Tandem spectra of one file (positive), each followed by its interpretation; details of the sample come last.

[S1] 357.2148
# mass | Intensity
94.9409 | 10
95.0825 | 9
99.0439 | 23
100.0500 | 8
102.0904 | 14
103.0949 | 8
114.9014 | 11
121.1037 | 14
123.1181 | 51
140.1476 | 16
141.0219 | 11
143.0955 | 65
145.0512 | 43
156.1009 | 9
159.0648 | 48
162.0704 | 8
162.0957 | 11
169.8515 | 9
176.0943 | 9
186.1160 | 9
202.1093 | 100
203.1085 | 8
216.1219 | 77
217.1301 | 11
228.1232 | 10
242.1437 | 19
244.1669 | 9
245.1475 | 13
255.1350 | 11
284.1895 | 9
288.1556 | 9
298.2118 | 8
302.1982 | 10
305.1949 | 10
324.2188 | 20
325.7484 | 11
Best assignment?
Reads as magnesium adduct ion (MgC17H34N2O2Cl+). Observed at 203 s.

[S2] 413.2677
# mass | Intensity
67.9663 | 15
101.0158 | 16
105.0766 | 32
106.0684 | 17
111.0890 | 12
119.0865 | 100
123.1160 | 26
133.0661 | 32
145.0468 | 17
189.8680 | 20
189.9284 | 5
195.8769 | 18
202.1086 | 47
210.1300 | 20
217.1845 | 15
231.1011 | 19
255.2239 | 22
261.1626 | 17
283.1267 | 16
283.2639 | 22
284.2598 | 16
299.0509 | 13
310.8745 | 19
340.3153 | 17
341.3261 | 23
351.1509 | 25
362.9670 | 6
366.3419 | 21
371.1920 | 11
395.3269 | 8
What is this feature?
Tentative composition C24H38NaO4+. Another ion of the same compound would help confirm this. Some main peaks are unassigned, so the spectrum may be mixed. Observed at 337 s.

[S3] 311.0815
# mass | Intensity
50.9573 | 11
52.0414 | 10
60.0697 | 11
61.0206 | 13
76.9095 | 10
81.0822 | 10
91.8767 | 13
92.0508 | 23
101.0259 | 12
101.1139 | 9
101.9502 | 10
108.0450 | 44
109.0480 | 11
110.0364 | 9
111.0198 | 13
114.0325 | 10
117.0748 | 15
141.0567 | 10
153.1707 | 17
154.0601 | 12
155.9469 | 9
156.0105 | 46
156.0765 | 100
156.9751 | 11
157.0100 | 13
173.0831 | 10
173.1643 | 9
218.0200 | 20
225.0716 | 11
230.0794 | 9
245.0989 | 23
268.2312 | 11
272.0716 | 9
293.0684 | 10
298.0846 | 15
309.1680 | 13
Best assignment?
Tentatively Sulfadimethoxine, COc1cc(NS(=O)(=O)c2ccc(N)cc2)nc(OC)n1 (C12H14N4O4S, [M+H]+). Likely class: Benzene and substituted derivatives. Observed at 214 s.
Candidates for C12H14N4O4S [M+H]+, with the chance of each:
  Sulfadimethoxine, COc1cc(NS(=O)(=O)c2ccc(N)cc2)nc(OC)n1 0.59
  Sulfadoxine, COc1ncnc(NS(=O)(=O)c2ccc(N)cc2)c1OC 0.10
  sulphamoprine, COc1cc(OC)nc(NS(=O)(=O)c2ccc(N)cc2)n1 0.09
  none of these 0.22
Peak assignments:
  108.0450 C6H6NO+
  111.0198 C4H3N2O2+
  154.0601 C6H8N3O2+
  156.0105 C6H6NO2S+
  156.0765 C6H10N3O2+
  272.0716 C10H14N3O4S+
  293.0684 C12H13N4O3S+

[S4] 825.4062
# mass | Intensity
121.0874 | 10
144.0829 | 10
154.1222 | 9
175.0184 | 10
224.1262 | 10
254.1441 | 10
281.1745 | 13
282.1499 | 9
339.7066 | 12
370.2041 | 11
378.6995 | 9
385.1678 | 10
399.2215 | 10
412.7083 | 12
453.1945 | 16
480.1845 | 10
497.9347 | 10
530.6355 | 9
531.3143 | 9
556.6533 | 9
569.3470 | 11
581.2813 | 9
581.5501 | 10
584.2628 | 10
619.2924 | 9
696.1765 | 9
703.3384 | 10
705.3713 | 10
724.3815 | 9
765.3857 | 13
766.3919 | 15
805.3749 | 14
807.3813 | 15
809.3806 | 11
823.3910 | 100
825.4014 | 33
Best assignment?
Tentative composition C46H57N4O10+. Observed at 227 s.

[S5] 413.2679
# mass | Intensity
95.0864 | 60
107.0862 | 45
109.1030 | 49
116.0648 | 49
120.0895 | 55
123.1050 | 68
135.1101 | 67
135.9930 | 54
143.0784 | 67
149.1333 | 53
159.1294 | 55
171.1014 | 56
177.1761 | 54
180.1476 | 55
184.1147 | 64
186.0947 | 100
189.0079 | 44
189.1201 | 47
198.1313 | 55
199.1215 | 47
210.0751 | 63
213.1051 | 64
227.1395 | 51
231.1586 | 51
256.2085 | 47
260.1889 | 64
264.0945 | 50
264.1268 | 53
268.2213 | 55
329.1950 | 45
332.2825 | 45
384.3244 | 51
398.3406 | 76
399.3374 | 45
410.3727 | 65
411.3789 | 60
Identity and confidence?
Tentative composition C24H38NaO4+. This spectrum alone may not be enough to confirm it. Some main peaks are unassigned, so the spectrum may be mixed. Observed at 496 s.

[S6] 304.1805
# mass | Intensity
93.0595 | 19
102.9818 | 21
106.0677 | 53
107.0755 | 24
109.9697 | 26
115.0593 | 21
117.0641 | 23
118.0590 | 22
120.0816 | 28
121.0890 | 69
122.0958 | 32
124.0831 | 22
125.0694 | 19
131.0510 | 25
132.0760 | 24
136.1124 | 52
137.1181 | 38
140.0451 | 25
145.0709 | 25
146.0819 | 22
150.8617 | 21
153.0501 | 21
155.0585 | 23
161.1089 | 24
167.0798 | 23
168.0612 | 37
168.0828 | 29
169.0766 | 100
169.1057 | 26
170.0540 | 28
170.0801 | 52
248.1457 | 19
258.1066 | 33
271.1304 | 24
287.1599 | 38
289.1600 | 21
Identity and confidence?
Tentative composition C20H22N3+. Some main peaks are unassigned, so the spectrum may be mixed. Observed at 259 s.

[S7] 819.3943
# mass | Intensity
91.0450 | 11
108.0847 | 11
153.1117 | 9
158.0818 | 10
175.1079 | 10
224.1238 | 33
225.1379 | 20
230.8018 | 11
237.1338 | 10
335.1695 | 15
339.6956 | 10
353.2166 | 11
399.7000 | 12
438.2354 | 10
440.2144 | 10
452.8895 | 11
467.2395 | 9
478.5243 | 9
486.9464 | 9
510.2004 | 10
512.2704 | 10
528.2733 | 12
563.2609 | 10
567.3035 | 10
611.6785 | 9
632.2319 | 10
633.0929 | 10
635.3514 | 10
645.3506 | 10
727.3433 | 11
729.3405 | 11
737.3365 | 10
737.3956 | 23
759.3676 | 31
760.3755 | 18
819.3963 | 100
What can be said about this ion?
Tentative composition C45H56N4NaO9+. Another ion of the same compound would help confirm this. Observed at 230 s.
Peak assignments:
  158.0818 C7H12NO3+
  632.2319 C35H35N3NaO7+
  759.3676 C43H52N4NaO7+
  819.3963 C45H56N4NaO9+ (precursor)

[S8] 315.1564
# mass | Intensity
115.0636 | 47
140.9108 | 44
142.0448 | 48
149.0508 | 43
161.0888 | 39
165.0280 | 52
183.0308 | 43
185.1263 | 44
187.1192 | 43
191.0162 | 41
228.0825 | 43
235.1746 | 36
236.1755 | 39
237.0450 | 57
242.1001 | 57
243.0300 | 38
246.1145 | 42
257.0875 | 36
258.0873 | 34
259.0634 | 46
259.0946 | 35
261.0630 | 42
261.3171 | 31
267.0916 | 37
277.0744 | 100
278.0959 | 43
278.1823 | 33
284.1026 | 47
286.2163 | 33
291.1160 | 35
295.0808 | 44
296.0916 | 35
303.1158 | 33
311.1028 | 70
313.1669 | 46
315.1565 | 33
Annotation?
Tentative composition C17H24NaO4+. Another ion of the same compound would help confirm this. Some main peaks are unassigned, so the spectrum may be mixed. Observed at 360 s.

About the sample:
Mass spectrometer: maXis
Extract: methanol
Dose: 10 µM
Run type: standard
Study: NIH Pharmacologically Active Library
Repository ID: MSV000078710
